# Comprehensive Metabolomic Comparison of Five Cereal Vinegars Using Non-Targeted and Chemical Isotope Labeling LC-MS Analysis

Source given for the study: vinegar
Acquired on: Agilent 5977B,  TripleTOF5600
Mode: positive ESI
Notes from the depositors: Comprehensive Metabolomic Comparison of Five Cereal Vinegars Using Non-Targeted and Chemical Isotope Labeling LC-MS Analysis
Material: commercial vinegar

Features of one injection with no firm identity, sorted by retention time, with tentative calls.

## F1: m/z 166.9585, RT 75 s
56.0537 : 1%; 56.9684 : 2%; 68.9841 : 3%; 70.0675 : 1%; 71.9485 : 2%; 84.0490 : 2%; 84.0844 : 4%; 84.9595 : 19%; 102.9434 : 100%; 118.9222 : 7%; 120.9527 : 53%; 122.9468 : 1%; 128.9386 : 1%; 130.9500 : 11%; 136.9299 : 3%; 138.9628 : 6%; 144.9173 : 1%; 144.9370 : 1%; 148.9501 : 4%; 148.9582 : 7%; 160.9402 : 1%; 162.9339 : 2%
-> Likely inorganic or metal-containing ion.

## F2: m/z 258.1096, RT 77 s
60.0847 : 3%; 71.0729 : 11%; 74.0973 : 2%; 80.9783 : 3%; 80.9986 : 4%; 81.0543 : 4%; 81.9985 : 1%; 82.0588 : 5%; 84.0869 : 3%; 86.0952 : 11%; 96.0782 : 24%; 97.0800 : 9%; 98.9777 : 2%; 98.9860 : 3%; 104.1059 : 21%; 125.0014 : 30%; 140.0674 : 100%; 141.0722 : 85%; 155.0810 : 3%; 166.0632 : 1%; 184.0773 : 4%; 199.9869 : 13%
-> Ion formula C8H21NO6P+; adduct and structure open. A better scan would help confirm this. Much of the strong signal is not assigned to this ion.

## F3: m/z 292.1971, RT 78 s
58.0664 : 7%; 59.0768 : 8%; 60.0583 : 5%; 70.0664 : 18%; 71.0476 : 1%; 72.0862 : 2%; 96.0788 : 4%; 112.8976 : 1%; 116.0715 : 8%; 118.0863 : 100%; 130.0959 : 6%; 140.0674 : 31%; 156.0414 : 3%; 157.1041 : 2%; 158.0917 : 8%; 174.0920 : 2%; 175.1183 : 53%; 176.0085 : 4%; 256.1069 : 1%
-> By mass alone: 116.0715 C5H10NO2+.

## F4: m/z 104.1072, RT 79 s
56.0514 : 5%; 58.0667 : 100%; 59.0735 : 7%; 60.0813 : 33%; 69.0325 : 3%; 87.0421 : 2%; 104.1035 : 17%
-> Ion formula C5H14NO+; adduct and structure open. A better scan would help confirm this. Much of the strong signal is not assigned to this ion.

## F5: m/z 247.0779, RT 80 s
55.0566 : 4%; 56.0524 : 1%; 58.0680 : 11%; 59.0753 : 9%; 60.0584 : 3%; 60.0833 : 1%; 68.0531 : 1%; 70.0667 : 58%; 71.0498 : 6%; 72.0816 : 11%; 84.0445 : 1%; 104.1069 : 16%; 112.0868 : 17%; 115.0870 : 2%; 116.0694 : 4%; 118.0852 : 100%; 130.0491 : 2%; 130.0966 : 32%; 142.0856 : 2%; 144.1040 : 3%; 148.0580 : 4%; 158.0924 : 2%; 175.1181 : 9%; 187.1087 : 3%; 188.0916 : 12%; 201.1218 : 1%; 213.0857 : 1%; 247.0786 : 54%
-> By mass alone: 71.0498 C4H7O+.

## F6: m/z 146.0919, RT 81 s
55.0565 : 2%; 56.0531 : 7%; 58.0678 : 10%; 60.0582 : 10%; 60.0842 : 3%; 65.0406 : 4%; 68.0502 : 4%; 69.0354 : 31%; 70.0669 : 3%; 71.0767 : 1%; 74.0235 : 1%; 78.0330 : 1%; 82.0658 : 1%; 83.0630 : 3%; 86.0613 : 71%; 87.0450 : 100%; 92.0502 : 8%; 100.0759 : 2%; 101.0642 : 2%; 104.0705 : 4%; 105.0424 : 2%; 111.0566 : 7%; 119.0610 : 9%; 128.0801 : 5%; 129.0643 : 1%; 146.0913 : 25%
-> Tentative composition C5H12N3O2+. This spectrum alone may not be enough to confirm it.
Peak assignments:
  68.0502 C4H6N+ loss of CH6N2O2
  86.0613 C4H8NO+ loss of CH4N2O
  87.0450 C4H7O2+ loss of CH5N3
  104.0705 C4H10NO2+ loss of CH2N2
  146.0913 C5H12N3O2+ (precursor)

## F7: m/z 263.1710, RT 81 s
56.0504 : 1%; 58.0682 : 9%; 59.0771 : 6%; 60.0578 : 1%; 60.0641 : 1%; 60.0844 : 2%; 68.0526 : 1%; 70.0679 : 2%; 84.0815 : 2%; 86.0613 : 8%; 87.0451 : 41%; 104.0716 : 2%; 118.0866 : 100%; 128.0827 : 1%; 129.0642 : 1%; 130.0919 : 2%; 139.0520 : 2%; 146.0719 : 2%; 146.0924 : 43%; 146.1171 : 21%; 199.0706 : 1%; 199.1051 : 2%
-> Formula candidates: C10H23N4O4+ (score 0.14, explains 67%). By mass alone: 118.0866 C5H12NO2+.

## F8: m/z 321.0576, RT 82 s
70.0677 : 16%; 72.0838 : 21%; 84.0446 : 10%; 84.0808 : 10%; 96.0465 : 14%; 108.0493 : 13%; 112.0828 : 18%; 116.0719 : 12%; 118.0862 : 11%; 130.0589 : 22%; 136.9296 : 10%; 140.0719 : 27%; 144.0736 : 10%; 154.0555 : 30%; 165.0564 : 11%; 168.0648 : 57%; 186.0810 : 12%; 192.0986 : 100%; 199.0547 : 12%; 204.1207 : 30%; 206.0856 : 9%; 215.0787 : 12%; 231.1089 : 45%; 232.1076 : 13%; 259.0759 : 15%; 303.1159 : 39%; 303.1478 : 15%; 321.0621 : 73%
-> By mass alone: 118.0862 C5H12NO2+, 84.0808 C5H10N+, 84.0446 C4H6NO+.

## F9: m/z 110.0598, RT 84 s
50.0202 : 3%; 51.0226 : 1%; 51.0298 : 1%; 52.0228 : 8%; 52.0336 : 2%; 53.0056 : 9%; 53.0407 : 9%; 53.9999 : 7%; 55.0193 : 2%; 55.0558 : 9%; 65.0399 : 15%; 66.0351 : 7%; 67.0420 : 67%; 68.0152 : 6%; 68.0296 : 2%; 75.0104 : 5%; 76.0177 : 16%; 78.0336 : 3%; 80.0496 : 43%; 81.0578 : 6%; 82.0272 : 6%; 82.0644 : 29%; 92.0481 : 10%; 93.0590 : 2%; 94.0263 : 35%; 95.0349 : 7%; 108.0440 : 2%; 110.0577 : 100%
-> Precursor loses CO to 82.0644, CH2O to 80.0496, CH3NO to 65.0399. By mass alone: 95.0349 C3H3N4+, 80.0496 C5H6N+.

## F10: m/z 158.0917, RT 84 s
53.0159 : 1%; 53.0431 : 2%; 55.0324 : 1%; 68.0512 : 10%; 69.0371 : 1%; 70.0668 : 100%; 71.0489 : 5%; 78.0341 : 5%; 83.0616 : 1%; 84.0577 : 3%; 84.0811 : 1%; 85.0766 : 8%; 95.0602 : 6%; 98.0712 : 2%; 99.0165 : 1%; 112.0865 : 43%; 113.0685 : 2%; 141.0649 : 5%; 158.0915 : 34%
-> Ion C6H12N3O2+, likely [M+H]+ of C6H11N3O2; structure open. Much of the strong signal is not assigned to this ion.

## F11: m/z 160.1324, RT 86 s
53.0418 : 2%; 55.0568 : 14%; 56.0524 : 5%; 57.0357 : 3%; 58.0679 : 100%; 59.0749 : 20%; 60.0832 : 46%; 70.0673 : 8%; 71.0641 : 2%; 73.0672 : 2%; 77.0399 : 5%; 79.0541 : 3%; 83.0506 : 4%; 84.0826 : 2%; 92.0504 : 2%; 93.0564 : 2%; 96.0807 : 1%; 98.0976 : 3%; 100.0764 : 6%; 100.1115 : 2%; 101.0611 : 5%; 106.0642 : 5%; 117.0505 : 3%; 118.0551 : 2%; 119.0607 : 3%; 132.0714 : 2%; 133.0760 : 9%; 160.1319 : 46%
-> Ion formula C8H18NO2+; adduct and structure open. Much of the strong signal is not assigned to this ion.

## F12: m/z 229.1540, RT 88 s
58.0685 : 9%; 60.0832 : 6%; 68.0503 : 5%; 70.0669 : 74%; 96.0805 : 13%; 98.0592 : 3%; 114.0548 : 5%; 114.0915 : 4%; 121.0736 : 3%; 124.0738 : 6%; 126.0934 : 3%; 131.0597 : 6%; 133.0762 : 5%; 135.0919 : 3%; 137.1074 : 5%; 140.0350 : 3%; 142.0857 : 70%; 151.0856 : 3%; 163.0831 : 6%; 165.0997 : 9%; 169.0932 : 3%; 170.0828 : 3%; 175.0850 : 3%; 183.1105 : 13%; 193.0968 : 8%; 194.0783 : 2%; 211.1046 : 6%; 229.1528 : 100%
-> By mass alone: 137.1074 C8H13N2+, 114.0548 C5H8NO2+, 96.0805 C6H10N+, 68.0503 C4H6N+.

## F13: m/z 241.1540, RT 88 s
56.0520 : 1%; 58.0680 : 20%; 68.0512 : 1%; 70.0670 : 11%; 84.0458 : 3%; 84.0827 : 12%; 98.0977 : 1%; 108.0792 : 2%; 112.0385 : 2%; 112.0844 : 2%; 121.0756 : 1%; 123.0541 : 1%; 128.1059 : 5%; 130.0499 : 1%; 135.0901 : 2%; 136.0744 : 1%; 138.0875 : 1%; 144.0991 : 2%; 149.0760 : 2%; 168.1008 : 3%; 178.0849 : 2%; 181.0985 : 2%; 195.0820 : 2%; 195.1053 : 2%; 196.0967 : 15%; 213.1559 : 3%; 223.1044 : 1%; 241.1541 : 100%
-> Tentative composition C12H21N2O3+. This spectrum alone may not be enough to confirm it.

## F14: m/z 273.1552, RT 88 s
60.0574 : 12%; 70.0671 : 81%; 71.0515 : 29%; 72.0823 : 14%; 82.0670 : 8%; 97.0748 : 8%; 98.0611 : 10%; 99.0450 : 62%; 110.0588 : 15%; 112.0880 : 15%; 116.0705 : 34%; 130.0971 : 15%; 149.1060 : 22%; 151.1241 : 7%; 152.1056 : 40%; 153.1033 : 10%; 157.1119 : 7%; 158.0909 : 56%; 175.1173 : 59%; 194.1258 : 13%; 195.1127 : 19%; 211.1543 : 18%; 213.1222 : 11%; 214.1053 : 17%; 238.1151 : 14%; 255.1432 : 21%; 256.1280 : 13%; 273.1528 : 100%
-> By mass alone: 153.1033 C8H13N2O+, 130.0971 C5H12N3O+, 116.0705 C5H10NO2+, 98.0611 C5H8NO+.

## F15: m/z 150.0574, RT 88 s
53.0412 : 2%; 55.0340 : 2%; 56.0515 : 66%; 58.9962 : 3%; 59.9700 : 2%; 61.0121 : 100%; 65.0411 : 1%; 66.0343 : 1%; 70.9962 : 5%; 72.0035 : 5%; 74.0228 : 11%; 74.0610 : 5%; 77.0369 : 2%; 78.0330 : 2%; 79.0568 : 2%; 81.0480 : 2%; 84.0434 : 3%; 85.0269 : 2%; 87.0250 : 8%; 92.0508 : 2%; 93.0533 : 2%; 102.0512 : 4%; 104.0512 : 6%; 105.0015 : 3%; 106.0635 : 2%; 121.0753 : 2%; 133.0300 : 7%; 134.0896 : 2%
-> Ion formula C5H12NO2S+; adduct and structure open. A better scan would help confirm this.

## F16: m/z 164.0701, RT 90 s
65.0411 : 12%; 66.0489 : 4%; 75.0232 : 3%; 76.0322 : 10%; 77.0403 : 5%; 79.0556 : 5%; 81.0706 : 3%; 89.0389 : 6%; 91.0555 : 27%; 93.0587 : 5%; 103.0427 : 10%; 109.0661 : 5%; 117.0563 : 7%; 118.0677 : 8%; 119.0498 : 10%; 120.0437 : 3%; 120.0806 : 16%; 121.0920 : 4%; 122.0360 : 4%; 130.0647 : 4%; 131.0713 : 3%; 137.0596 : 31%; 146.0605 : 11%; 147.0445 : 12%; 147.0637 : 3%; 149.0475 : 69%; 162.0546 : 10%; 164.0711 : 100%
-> Ion C9H10NO2+, likely [M+H]+ of C9H9NO2; structure open.
Structure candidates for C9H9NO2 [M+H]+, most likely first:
  3,4-dihydroisoquinoline-6,7-diol, Oc1cc2c(cc1O)CCN=C2, p=0.28
  3,4-dihydroisoquinoline-7,8-diol, Oc1ccc2c(c1O)C=NCC2, p=0.06
  none of these, p=0.66
Peak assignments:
  81.0706 C6H9+ loss of C3HNO2
  89.0389 C7H5+ loss of C2H5NO2
  103.0427 C7H5N+•
  117.0563 C8H7N+•
  119.0498 C8H7O+ loss of CH3NO
  120.0437 C7H6NO+ loss of C2H4O
  120.0806 C8H10N+ loss of CO2
  137.0596 C8H9O2+ loss of HCN
  146.0605 C9H8NO+ loss of H2O
  147.0445 C9H7O2+ loss of NH3
  149.0475 C8H7NO2+•
  164.0711 C9H10NO2+ (precursor)

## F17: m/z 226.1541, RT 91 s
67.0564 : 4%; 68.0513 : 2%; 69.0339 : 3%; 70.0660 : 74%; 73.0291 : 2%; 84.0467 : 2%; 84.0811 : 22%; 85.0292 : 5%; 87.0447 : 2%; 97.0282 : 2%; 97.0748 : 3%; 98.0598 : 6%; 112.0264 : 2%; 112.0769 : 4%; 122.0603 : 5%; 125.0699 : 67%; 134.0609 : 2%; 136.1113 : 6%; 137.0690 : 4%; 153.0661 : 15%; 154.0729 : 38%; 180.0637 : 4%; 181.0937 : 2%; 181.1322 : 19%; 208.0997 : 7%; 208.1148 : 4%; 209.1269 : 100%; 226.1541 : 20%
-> Ion C11H20N3O2+, likely [M+H]+ of C11H19N3O2; structure open. Class: Carboxylic acids and derivatives.
Structure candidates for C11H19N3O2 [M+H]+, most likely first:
  NCCCCC1NC(=O)C2CCCN2C1=O, p=0.30
  none of these, p=0.70
Peak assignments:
  70.0660 C4H8N+
  84.0811 C5H10N+
  85.0292 C4H5O2+
  98.0598 C5H8NO+
  122.0603 C7H8NO+
  125.0699 C6H9N2O+
  136.1113 C9H14N+ loss of C2H6N2O2
  153.0661 C7H9N2O2+ loss of C4H11N
  154.0729 C7H10N2O2+•
  226.1541 C11H20N3O2+ (precursor)

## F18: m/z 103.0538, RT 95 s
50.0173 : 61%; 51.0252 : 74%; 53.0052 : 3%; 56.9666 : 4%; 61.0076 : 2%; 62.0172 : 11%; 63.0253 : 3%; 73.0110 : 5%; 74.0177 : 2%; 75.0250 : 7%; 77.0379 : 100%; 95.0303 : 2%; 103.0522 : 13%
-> Ion formula C8H7+; adduct and structure open. Another ion of the same compound would help confirm this. Much of the strong signal is not assigned to this ion.

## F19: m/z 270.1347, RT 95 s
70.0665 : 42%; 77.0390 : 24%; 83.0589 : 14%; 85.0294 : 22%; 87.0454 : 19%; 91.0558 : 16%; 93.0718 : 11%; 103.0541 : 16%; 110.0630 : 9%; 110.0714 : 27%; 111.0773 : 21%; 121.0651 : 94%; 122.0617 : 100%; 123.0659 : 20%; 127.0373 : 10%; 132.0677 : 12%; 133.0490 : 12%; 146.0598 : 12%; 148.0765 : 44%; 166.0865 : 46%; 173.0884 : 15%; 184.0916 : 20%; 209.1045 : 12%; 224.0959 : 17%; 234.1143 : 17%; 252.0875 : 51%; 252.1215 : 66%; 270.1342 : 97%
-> Tentative composition C13H20NO5+. A better scan would help confirm this.
